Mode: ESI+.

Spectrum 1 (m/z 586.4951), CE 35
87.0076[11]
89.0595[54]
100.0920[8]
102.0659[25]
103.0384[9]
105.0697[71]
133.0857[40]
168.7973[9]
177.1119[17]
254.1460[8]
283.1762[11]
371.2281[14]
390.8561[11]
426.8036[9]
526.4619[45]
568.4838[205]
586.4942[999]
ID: Losses from the precursor: H2O to 568.4838. By mass alone: 105.0697 C8H9+, 102.0659 C3H8N3O+, 89.0595 C4H9O2+, 87.0076 C3H3O3+. Often a marker: 89.0595 (polyethylene glycol unit); isomers are possible. Formula: undetermined. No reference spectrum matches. Retention time: 374 s.

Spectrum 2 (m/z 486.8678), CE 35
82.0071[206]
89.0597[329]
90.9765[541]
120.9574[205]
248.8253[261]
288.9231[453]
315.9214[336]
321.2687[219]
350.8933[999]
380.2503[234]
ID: Likely inorganic or metal-containing ion. The spectrum may be mixed. Retention time: 359 s.

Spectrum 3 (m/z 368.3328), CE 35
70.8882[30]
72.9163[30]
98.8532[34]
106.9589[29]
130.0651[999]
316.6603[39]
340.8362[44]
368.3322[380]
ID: By mass alone: 130.0651 C9H8N+. Often a marker: 130.0651 (indole methylene); isomers are possible. Ranked ion formulas (unconfirmed): C26H42N+ 0.23. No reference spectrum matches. Retention time: 368 s.

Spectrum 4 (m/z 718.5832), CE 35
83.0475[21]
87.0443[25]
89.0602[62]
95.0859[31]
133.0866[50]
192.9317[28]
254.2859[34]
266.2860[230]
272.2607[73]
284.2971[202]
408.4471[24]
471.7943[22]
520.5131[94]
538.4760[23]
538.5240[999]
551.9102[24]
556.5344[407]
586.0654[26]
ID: Best ion formula, uncertain: C40H80NO9+. The call may need more than this one scan. Retention time: 375 s.

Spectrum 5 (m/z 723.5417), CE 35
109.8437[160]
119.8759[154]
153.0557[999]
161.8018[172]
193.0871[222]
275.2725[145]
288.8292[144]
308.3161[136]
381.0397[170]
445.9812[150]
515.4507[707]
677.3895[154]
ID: The ion is C39H77N2NaO6P+. Another ion of the same compound would help confirm this. Retention time: 356 s.

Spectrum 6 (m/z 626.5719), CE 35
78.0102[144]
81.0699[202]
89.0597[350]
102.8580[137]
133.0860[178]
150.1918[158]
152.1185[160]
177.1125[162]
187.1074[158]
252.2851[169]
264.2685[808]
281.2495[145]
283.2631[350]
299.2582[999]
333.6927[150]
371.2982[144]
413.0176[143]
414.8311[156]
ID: The ion is C38H76NO5+. Likely class: Glycerolipids. A better scan would help confirm this. Retention time: 377 s.
Annotated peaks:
- m/z 299.2582 C18H35O3+
- m/z 283.2631 C18H35O2+
- m/z 264.2685 C18H34N+
- m/z 81.0699 C6H9+

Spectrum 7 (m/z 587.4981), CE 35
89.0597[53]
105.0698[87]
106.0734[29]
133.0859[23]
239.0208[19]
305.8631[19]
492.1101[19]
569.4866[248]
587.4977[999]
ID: Losses from the precursor: H2O to 569.4866. Ranked ion formulas (unconfirmed): C33H67N2O6+ 0.84. Top candidate: [M+H]+ of C33H66N2O6. Under C33H67N2O6+: assigned ions: 569.4866 C33H65N2O5+, 105.0698 C8H9+. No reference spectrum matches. Retention time: 372 s.

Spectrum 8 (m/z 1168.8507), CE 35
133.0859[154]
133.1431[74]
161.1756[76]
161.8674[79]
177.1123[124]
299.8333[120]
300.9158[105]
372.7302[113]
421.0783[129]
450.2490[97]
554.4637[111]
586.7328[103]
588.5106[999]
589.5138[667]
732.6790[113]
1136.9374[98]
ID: By mass alone: 161.1756 C7H21N4+. Formula: undetermined. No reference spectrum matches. Retention time: 376 s.

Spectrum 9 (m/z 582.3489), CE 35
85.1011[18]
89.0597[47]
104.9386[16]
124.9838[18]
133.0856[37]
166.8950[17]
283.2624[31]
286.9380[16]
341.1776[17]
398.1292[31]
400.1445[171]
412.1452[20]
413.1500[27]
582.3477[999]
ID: By mass alone: 89.0597 C4H9O2+, 85.1011 C6H13+. Often a marker: 89.0597 (polyethylene glycol unit); isomers are possible. Formula: undetermined. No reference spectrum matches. Retention time: 357 s.

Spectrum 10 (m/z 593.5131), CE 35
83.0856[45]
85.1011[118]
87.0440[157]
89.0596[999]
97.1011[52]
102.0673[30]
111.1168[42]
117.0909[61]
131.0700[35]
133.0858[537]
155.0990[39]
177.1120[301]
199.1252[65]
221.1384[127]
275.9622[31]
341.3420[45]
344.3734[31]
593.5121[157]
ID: By mass alone: 117.0909 C6H13O2+, 97.1011 C7H13+, 89.0596 C4H9O2+, 87.0440 C4H7O2+, 85.1011 C6H13+. Often a marker: 89.0596 (polyethylene glycol unit); isomers are possible. Formula: undetermined. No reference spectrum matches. The spectrum may be mixed. Retention time: 365 s.

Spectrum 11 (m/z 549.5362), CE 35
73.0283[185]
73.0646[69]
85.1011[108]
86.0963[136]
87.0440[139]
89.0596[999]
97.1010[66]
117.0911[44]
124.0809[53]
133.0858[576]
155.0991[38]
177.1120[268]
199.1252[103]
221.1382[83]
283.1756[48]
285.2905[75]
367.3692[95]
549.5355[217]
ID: By mass alone: 97.1010 C7H13+, 89.0596 C4H9O2+, 87.0440 C4H7O2+, 86.0963 C5H12N+, 85.1011 C6H13+, 73.0646 C4H9O+, 73.0283 C3H5O2+. Often a marker: 89.0596 (polyethylene glycol unit); isomers are possible. Formula: undetermined. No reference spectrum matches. The spectrum may be mixed. Retention time: 357 s.

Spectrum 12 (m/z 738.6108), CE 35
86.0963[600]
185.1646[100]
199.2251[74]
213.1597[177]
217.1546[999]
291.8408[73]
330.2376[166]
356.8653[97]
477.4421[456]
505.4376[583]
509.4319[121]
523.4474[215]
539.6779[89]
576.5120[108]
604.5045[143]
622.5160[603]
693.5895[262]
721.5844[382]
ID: Best ion formula, uncertain: C39H85N3O7P+. Another ion of the same compound would help confirm this. Retention time: 364 s.
Annotated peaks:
- m/z 721.5844 C39H82N2O7P+ loss of NH3
- m/z 693.5895 C38H82N2O6P+ loss of CH3NO
- m/z 622.5160 C34H73NO6P+
- m/z 604.5045 C34H71NO5P+
- m/z 576.5120 C33H71NO4P+
- m/z 523.4474 C29H64O5P+
- m/z 509.4319 C28H62O5P+
- m/z 505.4376 C29H62O4P+
- m/z 477.4421 C28H62O3P+
- m/z 330.2376 C16H32N3O4+
- m/z 217.1546 C10H21N2O3+
- m/z 213.1597 C11H21N2O2+
- m/z 185.1646 C10H21N2O+
- m/z 86.0963 C5H12N+

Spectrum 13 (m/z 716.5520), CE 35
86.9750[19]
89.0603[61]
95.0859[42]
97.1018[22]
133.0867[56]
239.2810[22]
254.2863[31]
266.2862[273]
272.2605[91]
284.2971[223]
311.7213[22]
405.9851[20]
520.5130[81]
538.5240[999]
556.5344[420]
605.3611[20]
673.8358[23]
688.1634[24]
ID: Ranked ion formulas (unconfirmed): C40H80NO5P2+ 0.12. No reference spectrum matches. Retention time: 372 s.

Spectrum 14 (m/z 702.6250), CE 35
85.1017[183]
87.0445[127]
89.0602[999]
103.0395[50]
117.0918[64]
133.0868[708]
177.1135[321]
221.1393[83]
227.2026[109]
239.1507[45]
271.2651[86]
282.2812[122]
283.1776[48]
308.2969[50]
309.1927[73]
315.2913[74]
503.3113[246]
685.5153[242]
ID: By mass alone: 103.0395 C4H7O3+, 89.0602 C4H9O2+, 87.0445 C4H7O2+, 85.1017 C6H13+. Often a marker: 89.0602 (polyethylene glycol unit); isomers are possible. Formula: undetermined. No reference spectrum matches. The spectrum may be mixed. Retention time: 367 s.

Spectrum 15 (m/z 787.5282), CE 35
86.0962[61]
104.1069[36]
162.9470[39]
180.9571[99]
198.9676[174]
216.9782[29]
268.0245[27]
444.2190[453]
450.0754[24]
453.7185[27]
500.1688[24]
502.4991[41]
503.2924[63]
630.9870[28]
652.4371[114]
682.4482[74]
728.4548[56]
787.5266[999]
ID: Losses from the precursor: C3H9N to 728.4548. By mass alone: 104.1069 C5H14NO+, 86.0962 C5H12N+. Formula: undetermined. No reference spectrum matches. Retention time: 384 s.

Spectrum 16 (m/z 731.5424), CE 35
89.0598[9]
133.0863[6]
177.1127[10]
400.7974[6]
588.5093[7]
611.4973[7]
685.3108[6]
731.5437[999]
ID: Probably PC 32:2, C40H76NO8P, as [M+H]+. The selected precursor is its M+1 isotope peak. Retention time: 380 s.

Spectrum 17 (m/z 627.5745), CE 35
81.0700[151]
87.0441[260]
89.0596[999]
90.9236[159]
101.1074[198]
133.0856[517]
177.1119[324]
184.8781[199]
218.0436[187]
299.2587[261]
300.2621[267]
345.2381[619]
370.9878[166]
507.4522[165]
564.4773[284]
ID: Best ion formula, uncertain: C38H76NO5+. The selected precursor is its M+1 isotope peak. The spectrum may be mixed. Retention time: 377 s.

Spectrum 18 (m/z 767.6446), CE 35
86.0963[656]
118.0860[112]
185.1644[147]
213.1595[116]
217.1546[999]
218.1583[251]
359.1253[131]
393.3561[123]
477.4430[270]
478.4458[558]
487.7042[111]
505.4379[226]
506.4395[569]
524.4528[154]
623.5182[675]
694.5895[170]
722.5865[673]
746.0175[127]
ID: Losses from the precursor: C2H7N to 722.5865. By mass alone: 118.0860 C5H12NO2+, 86.0963 C5H12N+. Often a marker: 86.0963 (leucine or isoleucine immonium); isomers are possible. Formula: undetermined. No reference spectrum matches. Retention time: 364 s.

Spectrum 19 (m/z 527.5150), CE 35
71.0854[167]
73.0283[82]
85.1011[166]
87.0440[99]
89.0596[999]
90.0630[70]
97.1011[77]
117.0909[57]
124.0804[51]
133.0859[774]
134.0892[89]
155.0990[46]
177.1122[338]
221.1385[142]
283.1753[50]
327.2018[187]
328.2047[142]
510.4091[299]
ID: By mass alone: 117.0909 C6H13O2+, 97.1011 C7H13+, 89.0596 C4H9O2+, 87.0440 C4H7O2+, 85.1011 C6H13+, 73.0283 C3H5O2+, 71.0854 C5H11+. Often a marker: 89.0596 (polyethylene glycol unit); isomers are possible. Formula: undetermined. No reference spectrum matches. The spectrum may be mixed. Retention time: 364 s.

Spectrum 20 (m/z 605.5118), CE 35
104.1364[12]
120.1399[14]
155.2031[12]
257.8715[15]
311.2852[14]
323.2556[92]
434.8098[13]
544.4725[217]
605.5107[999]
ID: The ion is C36H70NaO5+. Another ion of the same compound would help confirm this. Retention time: 376 s.

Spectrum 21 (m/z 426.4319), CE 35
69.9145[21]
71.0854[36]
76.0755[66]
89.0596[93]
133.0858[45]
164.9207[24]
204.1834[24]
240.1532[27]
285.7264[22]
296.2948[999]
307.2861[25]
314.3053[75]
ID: By mass alone: 89.0596 C4H9O2+, 76.0755 C3H10NO+. Ranked ion formulas (unconfirmed): C27H56NO2+ 0.43. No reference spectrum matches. Retention time: 361 s.

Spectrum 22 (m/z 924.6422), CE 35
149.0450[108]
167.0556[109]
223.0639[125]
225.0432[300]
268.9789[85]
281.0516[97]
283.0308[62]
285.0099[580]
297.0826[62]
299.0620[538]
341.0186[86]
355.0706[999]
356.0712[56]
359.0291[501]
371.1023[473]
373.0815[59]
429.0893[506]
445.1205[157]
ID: Likely siloxane background ion. The spectrum may be mixed. Retention time: 371 s.

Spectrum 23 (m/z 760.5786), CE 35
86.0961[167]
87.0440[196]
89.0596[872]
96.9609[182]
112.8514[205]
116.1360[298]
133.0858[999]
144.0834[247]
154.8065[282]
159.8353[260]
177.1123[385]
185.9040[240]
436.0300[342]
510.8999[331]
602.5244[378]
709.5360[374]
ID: Ion C38H82NO13+, likely [M+NH4]+ of C38H78O13; structure open. The spectrum may be mixed. Retention time: 366 s.

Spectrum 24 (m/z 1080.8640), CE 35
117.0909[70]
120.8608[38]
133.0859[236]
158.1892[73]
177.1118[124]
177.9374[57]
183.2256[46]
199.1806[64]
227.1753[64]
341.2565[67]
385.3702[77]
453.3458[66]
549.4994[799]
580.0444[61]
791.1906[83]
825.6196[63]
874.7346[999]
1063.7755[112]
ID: By mass alone: 117.0909 C6H13O2+. Formula: undetermined. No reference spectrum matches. The spectrum may be mixed. Retention time: 361 s.

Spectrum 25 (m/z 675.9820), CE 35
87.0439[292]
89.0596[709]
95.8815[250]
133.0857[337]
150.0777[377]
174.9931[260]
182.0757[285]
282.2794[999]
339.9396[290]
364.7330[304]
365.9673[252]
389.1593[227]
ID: By mass alone: 150.0777 C6H8N5+, 89.0596 C4H9O2+, 87.0439 C4H7O2+. Often a marker: 89.0596 (polyethylene glycol unit); isomers are possible. Formula: undetermined. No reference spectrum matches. Retention time: 361 s.

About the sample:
Species: Homo sapiens
Mass spectrometer: Obitrap ID-X Tribrid
Method: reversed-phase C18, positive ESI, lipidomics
Material: tibial bone
Decomposition stage: Skeletonised
Clinical group: deceased body donor
Time: 834 days post-mortem
Study: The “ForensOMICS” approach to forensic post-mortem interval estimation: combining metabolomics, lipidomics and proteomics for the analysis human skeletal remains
